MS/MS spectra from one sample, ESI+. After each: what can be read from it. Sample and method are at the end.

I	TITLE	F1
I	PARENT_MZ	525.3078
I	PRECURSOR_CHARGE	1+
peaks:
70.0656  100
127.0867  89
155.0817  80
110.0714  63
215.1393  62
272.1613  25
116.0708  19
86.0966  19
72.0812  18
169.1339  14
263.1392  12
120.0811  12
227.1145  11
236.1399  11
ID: By mass alone: 169.1339 C9H17N2O+, 155.0817 C7H11N2O2+, 127.0867 C6H11N2O+, 120.0811 C8H10N+, 116.0708 C5H10NO2+, 110.0714 C5H8N3+, 86.0966 C5H12N+, 72.0812 C4H10N+, 70.0656 C4H8N+. Formula candidates: C29H41N4O5+ (97% of fragment height). Retention time: 251 s.

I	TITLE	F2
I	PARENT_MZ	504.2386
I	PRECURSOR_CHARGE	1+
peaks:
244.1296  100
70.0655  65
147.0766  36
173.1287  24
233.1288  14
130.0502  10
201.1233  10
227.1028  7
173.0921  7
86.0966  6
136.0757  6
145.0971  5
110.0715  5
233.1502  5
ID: By mass alone: 173.1287 C8H17N2O2+, 173.0921 C7H13N2O3+, 147.0766 C5H11N2O3+, 136.0757 C8H10NO+, 130.0502 C5H8NO3+, 86.0966 C5H12N+, 70.0655 C4H8N+. Formula candidates: C22H38N3O8S+ (100% of fragment height). Retention time: 253 s.

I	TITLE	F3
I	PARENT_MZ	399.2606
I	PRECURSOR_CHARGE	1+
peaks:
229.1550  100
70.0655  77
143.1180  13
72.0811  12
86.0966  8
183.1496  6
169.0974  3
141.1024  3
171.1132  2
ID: [M+H]+ of C19H34N4O5; a weak lead is CCC(C)C(NC(=O)C1CCCN1C(=O)C(NC(=O)C(C)N)C(C)C)C(=O)O or something close to it. (p = 0.52). Retention time: 257 s.
Peak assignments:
  70.0655: C4H8N+
  72.0811: C4H10N+
  86.0966: C5H12N+
  143.1180: C7H15N2O+
  183.1496: C10H19N2O+
  229.1550: C11H21N2O3+
Possible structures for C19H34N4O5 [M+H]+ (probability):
  CCC(C)C(NC(=O)C1CCCN1C(=O)C(NC(=O)C(C)N)C(C)C)C(=O)O 36%
  CC(C)CC(NC(=O)C1CCCN1C(=O)C(NC(=O)C(C)N)C(C)C)C(=O)O (in silico) 3%
  something else 61%

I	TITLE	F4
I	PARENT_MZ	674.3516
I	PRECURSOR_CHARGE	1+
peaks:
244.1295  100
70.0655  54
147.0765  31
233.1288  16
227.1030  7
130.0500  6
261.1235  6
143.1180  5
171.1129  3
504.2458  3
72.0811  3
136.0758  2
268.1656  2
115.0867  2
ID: [M+H]+ of C32H47N7O9; a weak lead is CC(N)C(=O)NC(C(=O)N1CCCC1C(=O)NC(Cc1ccc(O)cc1)C(=O)N1CCCC1C(=O)NC(CCC(N)=O)C(=O)O)C(C)C or something close to it. Class: Carboxylic acids and derivatives. (p = 0.52). Retention time: 257 s.
Peak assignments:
  70.0655: C4H8N+
  130.0500: C5H8NO3+
  143.1180: C7H15N2O+
  147.0765: C5H11N2O3+
  227.1030: C10H15N2O4+
  233.1288: C13H17N2O2+
  244.1295: C10H18N3O4+
  261.1235: C14H17N2O3+
Possible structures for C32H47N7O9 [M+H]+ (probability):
  CC(N)C(=O)NC(C(=O)N1CCCC1C(=O)NC(Cc1ccc(O)cc1)C(=O)N1CCCC1C(=O)NC(CCC(N)=O)C(=O)O)C(C)C 38%
  something else 62%

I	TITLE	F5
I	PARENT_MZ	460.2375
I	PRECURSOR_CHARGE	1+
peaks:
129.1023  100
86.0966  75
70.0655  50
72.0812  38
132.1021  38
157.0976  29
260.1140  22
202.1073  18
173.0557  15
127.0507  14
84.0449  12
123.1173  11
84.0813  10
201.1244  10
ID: By mass alone: 173.0557 C6H9N2O4+, 157.0976 C7H13N2O2+, 132.1021 C6H14NO2+, 129.1023 C6H13N2O+, 127.0507 C5H7N2O2+, 123.1173 C9H15+, 86.0966 C5H12N+, 84.0813 C5H10N+, 84.0449 C4H6NO+, 72.0812 C4H10N+, 70.0655 C4H8N+. Retention time: 257 s.

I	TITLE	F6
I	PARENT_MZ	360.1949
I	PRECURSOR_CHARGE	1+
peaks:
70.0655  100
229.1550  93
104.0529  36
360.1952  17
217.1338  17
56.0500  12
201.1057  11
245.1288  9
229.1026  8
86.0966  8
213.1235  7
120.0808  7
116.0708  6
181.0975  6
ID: Ion C16H30N3O4S+, likely [M+H]+ of C16H29N3O4S; structure open. Class: Carboxylic acids and derivatives. (p = 0.90). Retention time: 258 s.
Peak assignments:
  56.0500: C3H6N+
  70.0655: C4H8N+
  86.0966: C5H12N+
  104.0529: C4H10NS+
  116.0708: C5H10NO2+
  120.0808: C8H10N+
  181.0975: C9H13N2O2+
  201.1057: C9H17N2OS+
  213.1235: C10H17N2O3+
  217.1338: C13H17N2O+
  229.1550: C11H21N2O3+
  245.1288: C14H17N2O2+
  360.1952: precursor
Possible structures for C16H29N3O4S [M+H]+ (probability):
  Met-Pro-Leu, CSCCC(N)C(=O)N1CCCC1C(=O)NC(CC(C)C)C(=O)O 20%
  Met-Pro-Ile, CCC(C)C(NC(=O)C1CCCN1C(=O)C(N)CCSC)C(=O)O 17%
  something else 63%

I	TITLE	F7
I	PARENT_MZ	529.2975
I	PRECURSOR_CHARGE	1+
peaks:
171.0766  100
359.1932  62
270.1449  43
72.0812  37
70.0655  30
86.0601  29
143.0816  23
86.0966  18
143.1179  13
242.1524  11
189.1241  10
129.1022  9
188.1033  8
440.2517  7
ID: Ion C23H41N6O8+, likely [M+H]+ of C23H40N6O8; structure open. Class: Carboxylic acids and derivatives. (p = 0.90). Retention time: 259 s.
Peak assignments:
  70.0655: C4H8N+
  72.0812: C4H10N+
  86.0601: C4H8NO+
  86.0966: C5H12N+
  129.1022: C6H13N2O+
  143.0816: C6H11N2O2+
  143.1179: C7H15N2O+
  171.0766: C7H11N2O3+
  188.1033: C7H14N3O3+
  189.1241: C8H17N2O3+
  270.1449: C12H20N3O4+
  359.1932: C15H27N4O6+
  440.2517: C20H34N5O6+ loss of C3H7NO2

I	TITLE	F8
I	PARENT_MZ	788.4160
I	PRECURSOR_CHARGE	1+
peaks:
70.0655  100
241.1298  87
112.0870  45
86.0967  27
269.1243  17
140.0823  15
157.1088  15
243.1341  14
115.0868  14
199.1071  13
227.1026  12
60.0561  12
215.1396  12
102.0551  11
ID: Ion formula probably C33H58N9O13+. Class: Polypeptides. (p = 0.82). Retention time: 260 s.
Peak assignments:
  70.0655: C4H8N+
  86.0967: C5H12N+
  102.0551: C4H8NO2+
  112.0870: C5H10N3+
  115.0868: C5H11N2O+
  140.0823: C6H10N3O+
  157.1088: C6H13N4O+
  199.1071: C9H15N2O3+
  215.1396: C10H19N2O3+
  227.1026: C10H15N2O4+
  241.1298: C10H17N4O3+

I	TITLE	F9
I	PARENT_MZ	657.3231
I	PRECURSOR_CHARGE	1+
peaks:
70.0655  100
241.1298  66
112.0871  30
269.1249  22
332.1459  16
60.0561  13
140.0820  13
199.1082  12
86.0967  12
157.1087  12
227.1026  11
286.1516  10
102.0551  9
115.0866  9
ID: By mass alone: 157.1087 C6H13N4O+, 140.0820 C6H10N3O+, 115.0866 C5H11N2O+, 112.0871 C5H10N3+, 102.0551 C4H8NO2+, 86.0967 C5H12N+, 70.0655 C4H8N+. Retention time: 261 s.

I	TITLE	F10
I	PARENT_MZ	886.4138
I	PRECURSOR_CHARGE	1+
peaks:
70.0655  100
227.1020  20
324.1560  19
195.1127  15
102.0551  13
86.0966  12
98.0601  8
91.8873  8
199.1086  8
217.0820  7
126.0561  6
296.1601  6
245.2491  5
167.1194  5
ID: By mass alone: 102.0551 C4H8NO2+, 98.0601 C5H8NO+, 86.0966 C5H12N+, 70.0655 C4H8N+. Retention time: 262 s.

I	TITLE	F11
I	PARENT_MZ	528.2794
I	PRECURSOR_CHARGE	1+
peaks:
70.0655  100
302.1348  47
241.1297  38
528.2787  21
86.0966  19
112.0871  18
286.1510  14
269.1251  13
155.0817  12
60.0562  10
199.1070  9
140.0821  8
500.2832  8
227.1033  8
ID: Ion formula probably C22H38N7O8+. This spectrum alone may not be enough to confirm it. (p = 0.61). Retention time: 262 s.
Peak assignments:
  70.0655: C4H8N+
  86.0966: C5H12N+
  112.0871: C5H10N3+
  140.0821: C6H10N3O+
  155.0817: C7H11N2O2+
  241.1297: C10H17N4O3+
  269.1251: C11H17N4O4+
  302.1348: C12H20N3O6+
  500.2832: C21H38N7O7+ loss of CO
  528.2787: precursor

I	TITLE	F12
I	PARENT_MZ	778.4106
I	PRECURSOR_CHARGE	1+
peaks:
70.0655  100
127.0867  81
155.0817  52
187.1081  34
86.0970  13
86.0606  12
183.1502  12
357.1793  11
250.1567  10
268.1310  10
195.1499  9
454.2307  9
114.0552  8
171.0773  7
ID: Ion C35H56N9O11+, likely [M+H]+ of C35H55N9O11; structure open. Class: Polypeptides. (p = 0.88). Retention time: 262 s.
Peak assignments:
  70.0655: C4H8N+
  86.0606: C4H8NO+
  86.0970: C5H12N+
  114.0552: C5H8NO2+
  127.0867: C6H11N2O+
  155.0817: C7H11N2O2+
  171.0773: C7H11N2O3+
  183.1502: C10H19N2O+
  187.1081: C8H15N2O3+
  195.1499: C11H19N2O+
  250.1567: C15H22O3+•
  268.1310: C13H14N7+
  357.1793: C16H21N8O2+
Possible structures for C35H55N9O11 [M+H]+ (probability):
  CC(C)CC(NC(=O)C1CCCN1C(=O)CN)C(=O)NCC(=O)N1CCCC1C(=O)N1CC(O)CC1C(=O)NCC(=O)N1CCCC1C(=O)NC(C)C(=O)O (in silico) 11%
  something else 89%

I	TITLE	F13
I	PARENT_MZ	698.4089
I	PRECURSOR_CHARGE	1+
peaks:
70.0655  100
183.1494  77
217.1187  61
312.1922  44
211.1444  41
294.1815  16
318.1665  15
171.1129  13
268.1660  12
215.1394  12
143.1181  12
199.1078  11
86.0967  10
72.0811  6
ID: Ion C32H56N7O10+, likely [M+H]+ of C32H55N7O10; structure open. (p = 0.84). Retention time: 264 s.
Peak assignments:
  70.0655: C4H8N+
  72.0811: C4H10N+
  86.0967: C5H12N+
  143.1181: C7H15N2O+
  171.1129: C8H15N2O2+
  183.1494: C10H19N2O+
  199.1078: C9H15N2O3+
  211.1444: C11H19N2O2+
  215.1394: C10H19N2O3+
  217.1187: C9H17N2O4+
  268.1660: C13H22N3O3+
  294.1815: C15H24N3O3+
  312.1922: C15H26N3O4+

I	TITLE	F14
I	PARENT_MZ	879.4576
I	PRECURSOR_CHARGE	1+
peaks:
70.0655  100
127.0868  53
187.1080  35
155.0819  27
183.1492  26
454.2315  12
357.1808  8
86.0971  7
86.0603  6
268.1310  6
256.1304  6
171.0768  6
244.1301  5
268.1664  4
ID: Ion formula probably C39H63N10O13+. (p = 0.66). Retention time: 264 s.
Peak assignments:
  70.0655: C4H8N+
  86.0603: C4H8NO+
  86.0971: C5H12N+
  127.0868: C6H11N2O+
  155.0819: C7H11N2O2+
  171.0768: C7H11N2O3+
  183.1492: C10H19N2O+
  187.1080: C8H15N2O3+
  268.1310: C13H14N7+
  268.1664: C13H22N3O3+
  357.1808: C20H25N2O4+

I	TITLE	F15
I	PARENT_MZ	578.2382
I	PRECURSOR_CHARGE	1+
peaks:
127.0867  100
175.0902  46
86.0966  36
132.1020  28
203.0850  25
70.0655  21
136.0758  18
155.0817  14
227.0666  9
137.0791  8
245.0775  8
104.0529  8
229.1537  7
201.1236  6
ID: By mass alone: 155.0817 C7H11N2O2+, 136.0758 C8H10NO+, 132.1020 C6H14NO2+, 127.0867 C6H11N2O+, 86.0966 C5H12N+, 70.0655 C4H8N+. Retention time: 268 s.

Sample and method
Organism: Bacteroides thetaiotaomicron
Mass spectrometer: Q Exactive
Time: 72 h
Method: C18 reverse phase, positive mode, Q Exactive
Strain: VPI-5482
Treatment: Cheese extract
Extract: C18 SPE, methanol-water (1:1)
Medium: PSB
Study: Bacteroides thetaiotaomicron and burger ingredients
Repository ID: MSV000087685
